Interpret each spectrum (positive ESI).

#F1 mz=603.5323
93.070 (135, C7H9+), 95.085 (651, C7H11+), 97.101 (382, C7H13+), 107.085 (147, C8H11+), 109.101 (473, C8H13+), 111.116 (182, C8H15+), 121.101 (443, C9H13+), 123.116 (199, C9H15+), 135.116 (426, C10H15+), 137.132 (95, C10H17+), 149.132 (202, C11H17+), 236.236 (529), 237.240 (292), 247.241 (177, C18H31+), 252.268 (182), 253.271 (110), 254.247 (108), 264.268 (999), 265.270 (703), 282.278 (221), 283.281 (137), 603.531 (748, precursor)
The ion is C39H71O4+. Likely class: Glycerolipids. This scan alone may not settle the call. RT = 3738 s

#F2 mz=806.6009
91.054 (36), 93.070 (42, C7H9+), 95.085 (52, C7H11+), 105.070 (44, C8H9+), 107.085 (37), 119.085 (45, C9H11+), 121.101 (48, C9H13+), 124.999 (26), 131.085 (43, C10H11+), 133.101 (38), 145.101 (31), 147.116 (29), 184.073 (999, C5H15NO4P+), 185.077 (30), 294.315 (46, C20H40N+), 322.346 (64, C22H44N+), 361.272 (101, C23H37O3+), 387.288 (421, C25H39O3+), 392.291 (62), 415.319 (225, C27H43O3+), 420.323 (84), 446.338 (42, C24H49NO4P+)
Best ion formula, uncertain: C47H85NO7P+. RT = 3739 s

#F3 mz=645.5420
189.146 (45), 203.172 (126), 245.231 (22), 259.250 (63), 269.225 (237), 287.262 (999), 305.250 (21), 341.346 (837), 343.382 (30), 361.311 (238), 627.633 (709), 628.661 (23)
The ion is C41H73O5+. This scan alone may not settle the call. Some main peaks are unassigned, so the spectrum may be mixed. RT = 3742 s

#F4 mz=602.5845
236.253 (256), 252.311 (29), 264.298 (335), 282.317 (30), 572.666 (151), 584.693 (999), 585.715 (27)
The ion is C40H76NO2+. This scan alone may not settle the call. Some main peaks are unassigned, so the spectrum may be mixed. RT = 3743 s

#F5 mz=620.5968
95.085 (542, C7H11+), 97.101 (287, C7H13+), 109.101 (700, C8H13+), 111.116 (305, C8H15+), 121.101 (235, C9H13+), 123.116 (352, C9H15+), 135.117 (180, C10H15+), 137.131 (158, C10H17+), 184.071 (215), 236.237 (470, C16H30N+), 264.267 (650, C18H34N+), 265.251 (470, C18H33O+), 268.296 (145), 284.292 (178), 294.314 (342, C20H40N+), 296.330 (361, C20H42N+), 321.314 (266, C22H41O+), 340.356 (150, C22H46NO+), 352.391 (573, C24H50N+), 364.361 (185), 366.371 (345, C24H48NO+), 602.624 (999)
Best ion formula, uncertain: C40H78NO3+. RT = 3747 s

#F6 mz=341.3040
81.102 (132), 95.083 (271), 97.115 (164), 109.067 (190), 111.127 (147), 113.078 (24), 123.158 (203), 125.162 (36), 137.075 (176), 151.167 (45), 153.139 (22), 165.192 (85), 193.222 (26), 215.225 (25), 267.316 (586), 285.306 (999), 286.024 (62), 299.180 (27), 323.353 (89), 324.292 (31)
The ion is C21H41O3+. This scan alone may not settle the call. RT = 3752 s

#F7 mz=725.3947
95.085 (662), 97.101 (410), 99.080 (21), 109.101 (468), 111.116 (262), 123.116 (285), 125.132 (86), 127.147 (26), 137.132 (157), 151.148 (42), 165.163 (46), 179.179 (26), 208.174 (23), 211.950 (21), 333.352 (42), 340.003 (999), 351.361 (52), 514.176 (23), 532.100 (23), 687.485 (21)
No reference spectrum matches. Formula: undetermined. Low-mass fragments fit 137.132 C10H17+, 125.132 C9H17+, 123.116 C9H15+, 111.116 C8H15+, 109.101 C8H13+, 97.101 C7H13+, 95.085 C7H11+. RT = 3754 s

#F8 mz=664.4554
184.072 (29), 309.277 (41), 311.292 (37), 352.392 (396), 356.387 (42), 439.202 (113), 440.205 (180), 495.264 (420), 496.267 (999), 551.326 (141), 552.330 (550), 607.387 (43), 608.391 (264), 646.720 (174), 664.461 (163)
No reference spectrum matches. Formula candidates: C41H62NO6+ (86% of fragment height). Losses from the precursor: C4H8 to 608.391. RT = 3761 s

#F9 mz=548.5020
95.085 (531, C7H11+), 97.101 (539, C7H13+), 107.048 (186, C7H7O+), 109.101 (673, C8H13+), 111.116 (384, C8H15+), 123.117 (767, C9H15+), 124.120 (211), 125.132 (207, C9H17+), 133.102 (125, C10H13+), 135.115 (130, C10H15+), 141.092 (117, C8H13O2+), 151.148 (337, C11H19+), 162.957 (112), 179.181 (108), 264.267 (999, C18H34N+), 282.282 (167), 298.313 (135), 310.308 (352, C20H40NO+), 332.795 (123), 375.297 (116), 506.536 (132), 530.530 (505)
Likely the lipid Cer 35:3;O2 (C35H65NO3, [M+H]+). RT = 3768 s

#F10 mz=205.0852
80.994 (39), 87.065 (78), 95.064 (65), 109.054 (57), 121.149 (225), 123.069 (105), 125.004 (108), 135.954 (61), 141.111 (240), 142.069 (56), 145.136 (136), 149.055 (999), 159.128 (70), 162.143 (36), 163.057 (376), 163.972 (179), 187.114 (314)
The ion is C12H13O3+. This scan alone may not settle the call. Some main peaks are unassigned, so the spectrum may be mixed. RT = 3772 s

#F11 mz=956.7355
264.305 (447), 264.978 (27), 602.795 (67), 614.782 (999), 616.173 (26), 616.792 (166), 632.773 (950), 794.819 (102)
The ion is C54H102NO12+. This scan alone may not settle the call. Some main peaks are unassigned, so the spectrum may be mixed. RT = 3775 s

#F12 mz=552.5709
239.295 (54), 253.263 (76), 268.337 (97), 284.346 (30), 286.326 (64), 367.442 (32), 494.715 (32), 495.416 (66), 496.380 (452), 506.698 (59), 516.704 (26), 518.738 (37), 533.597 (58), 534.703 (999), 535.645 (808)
Best ion formula, uncertain: C36H74NO2+. This scan alone may not settle the call. RT = 3779 s

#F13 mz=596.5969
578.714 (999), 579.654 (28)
Best ion formula, uncertain: C38H78NO3+. Some main peaks are unassigned, so the spectrum may be mixed. RT = 3783 s

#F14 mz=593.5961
309.326 (487, C20H41N2+), 310.310 (943, C20H40NO+), 311.313 (22), 327.336 (999, C20H43N2O+), 328.340 (25), 575.586 (26), 593.596 (181, precursor)
[M+H]+ of C38H76N2O2; a weak lead is CCCCCCCCCCCCCCCCCC(=O)NCCNC(=O)CCCCCCCCCCCCCCCCC or something close to it. RT = 3788 s.
Possible structures for C38H76N2O2 [M+H]+ (probability): CCCCCCCCCCCCCCCCCC(=O)NCCNC(=O)CCCCCCCCCCCCCCCCC: 0.44 | something else: 0.56

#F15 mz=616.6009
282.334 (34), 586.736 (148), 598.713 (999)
The ion is C41H78NO2+. This scan alone may not settle the call. Some main peaks are unassigned, so the spectrum may be mixed. RT = 3796 s

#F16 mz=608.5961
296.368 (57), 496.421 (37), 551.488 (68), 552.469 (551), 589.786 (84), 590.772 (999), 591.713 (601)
The ion is C39H78NO3+. This scan alone may not settle the call. RT = 3811 s

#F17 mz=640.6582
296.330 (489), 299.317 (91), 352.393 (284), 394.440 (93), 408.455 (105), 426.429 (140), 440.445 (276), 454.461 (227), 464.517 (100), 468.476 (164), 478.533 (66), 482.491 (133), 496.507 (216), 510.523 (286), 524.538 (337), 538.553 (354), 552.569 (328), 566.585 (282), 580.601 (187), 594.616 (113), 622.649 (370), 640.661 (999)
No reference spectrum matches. Formula candidates: C41H86NO3+ (100% of fragment height). The first would be C41H85NO3 as [M+H]+. Assuming C41H86NO3+: fragments: 622.649 C41H84NO2+, 594.616 C39H80NO2+, 580.601 C38H78NO2+, 566.585 C37H76NO2+, 552.569 C36H74NO2+, 538.553 C35H72NO2+, 524.538 C34H70NO2+, 510.523 C33H68NO2+, 496.507 C32H66NO2+, 482.491 C31H64NO2+, 478.533 C33H68N+, 468.476 C30H62NO2+, 464.517 C32H66N+, 454.461 C29H60NO2+, 440.445 C28H58NO2+, 426.429 C27H56NO2+, 408.455 C28H58N+, 394.440 C27H56N+, 352.393 C24H50N+, 296.330 C20H42N+. Losses from the precursor: H2O to 622.649, C2H6O to 594.616. RT = 3815 s

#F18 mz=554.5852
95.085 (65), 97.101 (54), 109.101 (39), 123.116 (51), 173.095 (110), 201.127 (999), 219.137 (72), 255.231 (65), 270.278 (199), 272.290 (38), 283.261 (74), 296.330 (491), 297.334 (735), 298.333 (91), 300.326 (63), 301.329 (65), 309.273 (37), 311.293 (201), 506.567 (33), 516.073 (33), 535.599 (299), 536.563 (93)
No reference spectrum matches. Formula: undetermined. Low-mass fragments fit 123.116 C9H15+, 97.101 C7H13+, 95.085 C7H11+. RT = 3816 s

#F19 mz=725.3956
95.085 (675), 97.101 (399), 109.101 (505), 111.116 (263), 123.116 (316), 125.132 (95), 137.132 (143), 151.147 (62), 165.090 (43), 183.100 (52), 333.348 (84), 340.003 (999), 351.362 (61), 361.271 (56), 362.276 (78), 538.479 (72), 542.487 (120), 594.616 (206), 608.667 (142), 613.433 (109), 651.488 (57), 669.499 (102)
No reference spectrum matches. Formula: undetermined. Low-mass fragments fit 151.147 C11H19+, 137.132 C10H17+, 125.132 C9H17+, 123.116 C9H15+, 111.116 C8H15+, 109.101 C8H13+, 97.101 C7H13+, 95.085 C7H11+. RT = 3818 s

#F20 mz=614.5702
95.086 (30), 97.101 (34), 109.101 (38), 111.117 (33), 132.138 (218), 133.085 (39), 133.141 (79), 135.116 (30), 204.099 (43), 223.081 (45), 264.268 (642, C18H34N+), 290.829 (30), 292.300 (44, C20H38N+), 319.783 (33), 357.065 (90), 359.063 (65), 371.371 (62), 398.394 (40), 399.402 (64), 482.528 (264, C32H68NO+), 483.531 (999), 558.413 (72)
Best ion formula, uncertain: C37H76NO5+. This scan alone may not settle the call. RT = 3820 s

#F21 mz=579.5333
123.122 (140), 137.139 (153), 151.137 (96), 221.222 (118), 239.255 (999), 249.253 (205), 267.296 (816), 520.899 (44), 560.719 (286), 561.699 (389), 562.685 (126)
The ion is C37H71O4+. This scan alone may not settle the call. RT = 3821 s

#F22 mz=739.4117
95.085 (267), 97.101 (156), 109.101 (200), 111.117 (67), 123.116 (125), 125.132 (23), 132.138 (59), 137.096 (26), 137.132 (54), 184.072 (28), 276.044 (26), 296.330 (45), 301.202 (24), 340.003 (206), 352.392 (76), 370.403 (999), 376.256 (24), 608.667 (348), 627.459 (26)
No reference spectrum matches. Formula: undetermined. Low-mass fragments fit 137.132 C10H17+, 132.138 C7H18NO+, 123.116 C9H15+, 111.117 C8H15+, 109.101 C8H13+, 97.101 C7H13+, 95.085 C7H11+. RT = 3825 s

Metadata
Source: Homo sapiens
Instrument: LTQ Orbitrap Velos
Material: primary lung fibroblasts
Treatment: mock infection (control)
Time: 12 h
Method: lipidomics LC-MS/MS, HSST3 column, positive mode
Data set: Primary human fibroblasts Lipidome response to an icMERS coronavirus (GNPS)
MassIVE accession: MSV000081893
